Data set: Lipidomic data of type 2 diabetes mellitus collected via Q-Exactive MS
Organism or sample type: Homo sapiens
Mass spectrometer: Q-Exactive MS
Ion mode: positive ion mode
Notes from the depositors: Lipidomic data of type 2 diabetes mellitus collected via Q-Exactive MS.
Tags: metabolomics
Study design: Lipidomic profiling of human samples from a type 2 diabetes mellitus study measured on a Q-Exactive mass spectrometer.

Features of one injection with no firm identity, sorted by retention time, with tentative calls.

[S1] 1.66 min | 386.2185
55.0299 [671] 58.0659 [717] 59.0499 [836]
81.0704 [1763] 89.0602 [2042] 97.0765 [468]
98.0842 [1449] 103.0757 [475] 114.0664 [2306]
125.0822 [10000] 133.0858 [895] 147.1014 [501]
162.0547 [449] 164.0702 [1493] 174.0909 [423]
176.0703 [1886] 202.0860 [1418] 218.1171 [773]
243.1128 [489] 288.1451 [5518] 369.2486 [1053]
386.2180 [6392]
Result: [M+H]+ of C20H27N5O3; best candidate, uncertain: O=C1CCc2cc(OCCCCc3nnnn3C3CCC(O)CC3)ccc2N1. Class: Quinolines and derivatives.
Peak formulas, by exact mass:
  386.2180: C20H28N5O3+ (precursor)
  243.1128: C14H15N2O2+
  202.0860: C12H12NO2+
  176.0703: C10H10NO2+
  164.0702: C9H10NO2+
  162.0547: C9H8NO2+
  147.1014: C7H15O3+
  125.0822: C5H9N4+
  114.0664: C4H8N3O+
  103.0757: C5H11O2+
  97.0765: C5H9N2+
  81.0704: C6H9+
  59.0499: C3H7O+
  58.0659: C3H8N+
  55.0299: C2H3N2+
Candidates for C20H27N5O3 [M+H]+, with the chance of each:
  O=C1CCc2cc(OCCCCc3nnnn3C3CCC(O)CC3)ccc2N1: 0.55
  other: 0.45

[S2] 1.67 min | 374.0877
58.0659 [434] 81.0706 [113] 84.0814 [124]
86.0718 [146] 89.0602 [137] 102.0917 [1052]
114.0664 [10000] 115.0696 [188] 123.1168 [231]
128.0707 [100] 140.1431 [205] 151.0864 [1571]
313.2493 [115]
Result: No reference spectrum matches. Formula: undetermined. By mass alone: 114.0664 C4H8N3O+, 102.0917 C5H12NO+.

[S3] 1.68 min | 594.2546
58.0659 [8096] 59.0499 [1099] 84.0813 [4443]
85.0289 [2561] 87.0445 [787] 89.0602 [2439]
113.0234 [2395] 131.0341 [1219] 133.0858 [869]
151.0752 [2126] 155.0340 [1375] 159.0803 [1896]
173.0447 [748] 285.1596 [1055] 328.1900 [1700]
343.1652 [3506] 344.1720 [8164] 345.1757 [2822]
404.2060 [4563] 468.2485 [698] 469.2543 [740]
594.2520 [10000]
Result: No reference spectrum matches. Formula: undetermined. By mass alone: 173.0447 C7H9O5+, 155.0340 C7H7O4+, 131.0341 C5H7O4+, 113.0234 C5H5O3+, 89.0602 C4H9O2+, 87.0445 C4H7O2+, 85.0289 C4H5O2+, 84.0813 C5H10N+. Possible markers: 89.0602 (polyethylene glycol unit), 84.0813 (lysine or pipecolate immonium).
